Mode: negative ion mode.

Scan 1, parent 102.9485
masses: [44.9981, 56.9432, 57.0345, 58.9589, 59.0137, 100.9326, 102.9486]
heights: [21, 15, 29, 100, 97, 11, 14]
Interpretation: Precursor loses CO2 to 58.9589, CH2O2 to 56.9432. No formula scored well. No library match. Observed at 0.1 min. Energy setting: 30.

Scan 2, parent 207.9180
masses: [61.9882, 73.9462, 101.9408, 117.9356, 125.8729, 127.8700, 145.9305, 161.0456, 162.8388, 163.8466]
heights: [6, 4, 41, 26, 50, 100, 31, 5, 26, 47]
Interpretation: Likely inorganic or metal-containing ion. Confidence 0.80. The spectrum may be mixed. Observed at 0.1 min. Energy setting: 30.

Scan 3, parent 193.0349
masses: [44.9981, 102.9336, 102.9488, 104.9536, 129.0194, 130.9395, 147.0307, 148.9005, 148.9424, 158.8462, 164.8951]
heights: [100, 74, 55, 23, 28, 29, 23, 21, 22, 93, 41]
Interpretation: Best ion formula, uncertain: C6H9O7-. Some main peaks are unassigned, so the spectrum may be mixed. The spectrum may be mixed. Observed at 0.2 min. Energy setting: 30.

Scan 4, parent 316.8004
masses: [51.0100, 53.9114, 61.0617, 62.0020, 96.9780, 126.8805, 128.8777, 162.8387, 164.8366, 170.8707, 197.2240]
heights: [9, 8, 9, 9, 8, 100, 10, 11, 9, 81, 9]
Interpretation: Likely inorganic or metal-containing ion. Confidence 0.80. Observed at 0.2 min. Energy setting: 30.

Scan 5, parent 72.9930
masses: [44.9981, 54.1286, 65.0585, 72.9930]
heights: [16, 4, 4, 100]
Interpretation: Ion formula C2HO3-; adduct and structure open. Confidence 1.00. Observed at 0.2 min. Energy setting: 30.
Peak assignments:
  72.9930 C2HO3- precursor
  44.9981 CHO2-
Structure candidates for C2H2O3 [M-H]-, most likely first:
  glyoxylate, O=CC(=O)O: 0.11
  not listed: 0.89

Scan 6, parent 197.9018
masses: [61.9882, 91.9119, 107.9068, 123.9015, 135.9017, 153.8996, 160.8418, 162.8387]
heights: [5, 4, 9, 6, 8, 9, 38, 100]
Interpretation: Likely inorganic or metal-containing ion. Confidence 0.80. The spectrum may be mixed. Observed at 0.2 min. Energy setting: 30.

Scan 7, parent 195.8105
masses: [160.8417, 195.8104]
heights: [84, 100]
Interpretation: Likely inorganic or metal-containing ion. This scan alone may not settle the call. Confidence 0.69. Observed at 0.2 min. Energy setting: 30.

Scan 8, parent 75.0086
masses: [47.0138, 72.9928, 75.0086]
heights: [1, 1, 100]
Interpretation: Ion formula C2H3O3-; adduct and structure open. May be an in-source fragment. Observed at 0.2 min. Energy setting: 30.

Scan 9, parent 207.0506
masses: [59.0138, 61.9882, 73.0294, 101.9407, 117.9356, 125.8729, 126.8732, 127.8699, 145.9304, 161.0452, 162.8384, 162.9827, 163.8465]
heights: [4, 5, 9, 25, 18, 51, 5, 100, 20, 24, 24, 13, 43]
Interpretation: Ion formula C7H11O7-; adduct and structure open. Some main peaks are unassigned, so the spectrum may be mixed. The spectrum may be mixed. Observed at 0.2 min. Energy setting: 30.

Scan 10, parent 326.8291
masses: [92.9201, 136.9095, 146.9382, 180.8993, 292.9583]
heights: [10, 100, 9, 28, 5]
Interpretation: Likely inorganic or metal-containing ion. Confidence 0.80. Observed at 0.2 min. Energy setting: 30.

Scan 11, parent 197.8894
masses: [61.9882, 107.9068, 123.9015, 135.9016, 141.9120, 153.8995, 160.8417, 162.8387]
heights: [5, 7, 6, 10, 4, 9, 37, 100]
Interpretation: Likely inorganic or metal-containing ion. Confidence 0.80. The spectrum may be mixed. Observed at 0.2 min. Energy setting: 30.

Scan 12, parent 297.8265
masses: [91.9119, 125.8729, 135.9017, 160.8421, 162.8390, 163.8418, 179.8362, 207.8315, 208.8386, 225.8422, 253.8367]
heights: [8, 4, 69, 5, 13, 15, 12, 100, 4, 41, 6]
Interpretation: Likely inorganic or metal-containing ion. Confidence 0.80. Observed at 0.2 min. Energy setting: 30.

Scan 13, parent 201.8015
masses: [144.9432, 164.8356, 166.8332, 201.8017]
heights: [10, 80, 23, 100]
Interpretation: Likely inorganic or metal-containing ion. This scan alone may not settle the call. Confidence 0.78. Observed at 0.2 min. Energy setting: 30.

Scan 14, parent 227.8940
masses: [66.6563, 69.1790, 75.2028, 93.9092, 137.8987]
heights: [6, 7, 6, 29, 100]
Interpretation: Likely inorganic or metal-containing ion. This scan alone may not settle the call. Confidence 0.78. Observed at 0.2 min. Energy setting: 30.

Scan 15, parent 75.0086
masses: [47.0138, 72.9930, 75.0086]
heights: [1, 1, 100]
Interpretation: Ion formula C2H3O3-; adduct and structure open. May be an in-source fragment. Observed at 0.2 min. Energy setting: 30.

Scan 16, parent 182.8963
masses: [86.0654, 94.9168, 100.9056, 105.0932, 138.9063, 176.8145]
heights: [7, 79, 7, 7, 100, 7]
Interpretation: Likely inorganic or metal-containing ion. Confidence 0.65. Observed at 0.2 min. Energy setting: 30.

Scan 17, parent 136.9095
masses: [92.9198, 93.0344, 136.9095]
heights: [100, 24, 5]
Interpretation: Precursor loses CO2 to 92.9198. No formula scored well. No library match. Observed at 0.3 min. Energy setting: 30.

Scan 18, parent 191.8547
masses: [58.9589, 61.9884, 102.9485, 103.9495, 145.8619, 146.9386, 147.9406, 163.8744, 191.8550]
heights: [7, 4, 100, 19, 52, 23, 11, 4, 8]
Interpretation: Likely inorganic or metal-containing ion. Confidence 0.80. Observed at 0.3 min. Energy setting: 30.

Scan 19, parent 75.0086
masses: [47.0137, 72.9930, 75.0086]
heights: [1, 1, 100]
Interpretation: Ion formula C2H3O3-; adduct and structure open. May be an in-source fragment. Observed at 0.3 min. Energy setting: 30.

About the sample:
Sample origin: Mus musculus
Acquired on: Thermo Orbitrap Exploris 120
Study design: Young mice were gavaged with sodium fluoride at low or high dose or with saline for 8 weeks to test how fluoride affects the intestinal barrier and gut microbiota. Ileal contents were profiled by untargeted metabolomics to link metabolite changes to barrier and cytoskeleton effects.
Extract: 80% methanol-water
Dose: 12 mg/kg
Material: ileal contents
Time: 8 weeks
Treatment: sodium fluoride (gavage)
Strain: C57BL/6J
Title: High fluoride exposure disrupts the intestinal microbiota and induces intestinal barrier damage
